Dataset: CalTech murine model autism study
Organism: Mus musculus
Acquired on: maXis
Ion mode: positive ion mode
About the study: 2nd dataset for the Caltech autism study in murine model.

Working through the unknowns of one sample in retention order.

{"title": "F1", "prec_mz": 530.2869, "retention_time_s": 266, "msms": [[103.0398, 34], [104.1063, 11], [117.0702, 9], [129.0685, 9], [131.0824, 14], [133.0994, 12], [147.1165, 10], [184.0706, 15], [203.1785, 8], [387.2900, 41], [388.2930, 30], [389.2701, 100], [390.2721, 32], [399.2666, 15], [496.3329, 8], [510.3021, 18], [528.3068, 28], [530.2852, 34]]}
Mass differences fit C2H8NO4P to 389.2701. Fragments: 389.2701 C24H37O4+, 387.2900 C25H39O3+. Tentative composition C26H45NO8P+. Likely class: Glycerophospholipids. (p = 0.82)

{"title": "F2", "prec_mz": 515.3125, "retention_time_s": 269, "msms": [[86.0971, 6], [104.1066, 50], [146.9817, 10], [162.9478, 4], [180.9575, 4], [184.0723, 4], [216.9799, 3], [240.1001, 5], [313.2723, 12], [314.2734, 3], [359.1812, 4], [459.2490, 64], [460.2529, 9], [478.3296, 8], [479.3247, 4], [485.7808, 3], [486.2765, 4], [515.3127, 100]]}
Mass differences fit C4H8 to 459.2490. Tentative composition C26H47N2O6S+. Another ion of the same compound would help confirm this. (p = 0.64)

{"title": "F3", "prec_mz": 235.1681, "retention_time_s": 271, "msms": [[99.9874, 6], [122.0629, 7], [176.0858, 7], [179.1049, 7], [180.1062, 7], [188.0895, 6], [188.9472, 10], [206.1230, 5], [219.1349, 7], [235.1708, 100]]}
Mass differences fit C4H8 to 179.1049. Tentative composition C15H23O2+. A better scan would help confirm this.

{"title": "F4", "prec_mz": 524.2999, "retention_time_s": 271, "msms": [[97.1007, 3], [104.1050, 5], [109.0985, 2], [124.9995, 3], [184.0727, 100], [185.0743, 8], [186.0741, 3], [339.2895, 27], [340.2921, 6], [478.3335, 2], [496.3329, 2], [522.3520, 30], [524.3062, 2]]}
Assigned ions: 339.2895 C21H39O3+, 184.0727 C5H15NO4P+. C24H47NO9P+; most likely C24H46NO9P as [M+H]+. No structure assigned. Likely class: Glycerophospholipids. (p = 0.94)

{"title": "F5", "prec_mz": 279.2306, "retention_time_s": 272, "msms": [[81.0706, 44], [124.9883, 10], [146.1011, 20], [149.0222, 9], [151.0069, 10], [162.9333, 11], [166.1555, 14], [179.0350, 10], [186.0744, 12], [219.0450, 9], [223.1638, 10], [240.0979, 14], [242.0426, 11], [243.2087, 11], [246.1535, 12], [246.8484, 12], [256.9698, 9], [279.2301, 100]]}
Mass differences fit 2 H2O to 243.2087. The ion is C18H31O2+. A better scan would help confirm this.

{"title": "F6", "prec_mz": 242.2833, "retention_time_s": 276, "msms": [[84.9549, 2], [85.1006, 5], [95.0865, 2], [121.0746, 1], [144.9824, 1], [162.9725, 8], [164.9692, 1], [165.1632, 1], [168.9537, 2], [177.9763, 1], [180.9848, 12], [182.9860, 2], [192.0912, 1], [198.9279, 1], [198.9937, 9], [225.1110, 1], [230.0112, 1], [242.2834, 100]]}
Tentative composition C16H36N+.

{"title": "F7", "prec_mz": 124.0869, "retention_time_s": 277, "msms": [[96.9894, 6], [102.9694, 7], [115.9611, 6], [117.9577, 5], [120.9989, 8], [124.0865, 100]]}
Tentative composition C6H10N3+.

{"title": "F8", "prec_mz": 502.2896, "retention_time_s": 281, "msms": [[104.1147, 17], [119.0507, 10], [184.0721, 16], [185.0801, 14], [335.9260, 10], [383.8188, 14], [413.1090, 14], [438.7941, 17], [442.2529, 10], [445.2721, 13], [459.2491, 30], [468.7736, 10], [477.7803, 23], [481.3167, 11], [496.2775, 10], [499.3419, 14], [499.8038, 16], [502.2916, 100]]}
The ion is C23H46NNaO7P+. A better scan would help confirm this.

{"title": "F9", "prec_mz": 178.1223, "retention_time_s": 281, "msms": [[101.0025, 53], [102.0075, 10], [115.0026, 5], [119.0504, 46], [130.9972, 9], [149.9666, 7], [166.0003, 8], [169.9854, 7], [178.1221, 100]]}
Tentative composition C11H16NO+. A better scan would help confirm this.

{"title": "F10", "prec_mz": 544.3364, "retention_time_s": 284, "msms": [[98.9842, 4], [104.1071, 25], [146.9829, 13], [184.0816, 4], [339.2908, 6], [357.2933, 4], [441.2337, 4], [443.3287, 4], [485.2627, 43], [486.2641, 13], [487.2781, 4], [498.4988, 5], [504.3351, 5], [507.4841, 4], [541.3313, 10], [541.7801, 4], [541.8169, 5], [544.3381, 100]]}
Mass differences fit C3H9N to 485.2627. Peaks explained: 487.2781 C23H45NaO7P+, 485.2627 C23H43NaO7P+, 441.2337 C21H39NaO6P+, 146.9829 C4H4O4P+, 104.1071 C5H14NO+. A weak lead: LPC 18:1, C26H52NO7P, [M+Na]+. (p = 0.58)

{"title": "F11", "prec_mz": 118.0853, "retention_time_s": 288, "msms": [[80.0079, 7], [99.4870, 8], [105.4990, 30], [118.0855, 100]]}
Tentative composition C5H12NO2+. A better scan would help confirm this.

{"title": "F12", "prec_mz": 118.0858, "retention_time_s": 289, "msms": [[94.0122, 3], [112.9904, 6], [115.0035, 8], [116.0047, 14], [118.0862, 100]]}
Tentative composition C5H12NO2+.

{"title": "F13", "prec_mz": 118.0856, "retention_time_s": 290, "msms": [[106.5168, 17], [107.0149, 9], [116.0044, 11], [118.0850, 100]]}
Tentative composition C5H12NO2+. A better scan would help confirm this.

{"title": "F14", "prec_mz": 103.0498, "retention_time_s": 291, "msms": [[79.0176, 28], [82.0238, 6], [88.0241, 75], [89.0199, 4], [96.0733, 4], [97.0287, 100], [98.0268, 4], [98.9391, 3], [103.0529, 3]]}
Tentative composition C3H7N2O2+. A better scan would help confirm this. Much of the strong signal is not assigned to this ion.

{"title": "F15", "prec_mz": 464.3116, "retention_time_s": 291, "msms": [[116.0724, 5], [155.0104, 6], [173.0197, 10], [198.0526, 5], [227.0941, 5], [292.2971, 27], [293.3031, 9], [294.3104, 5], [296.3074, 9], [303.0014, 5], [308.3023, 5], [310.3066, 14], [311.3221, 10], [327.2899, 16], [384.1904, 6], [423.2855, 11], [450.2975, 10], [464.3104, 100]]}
The ion is C23H47NO6P+. A better scan would help confirm this.
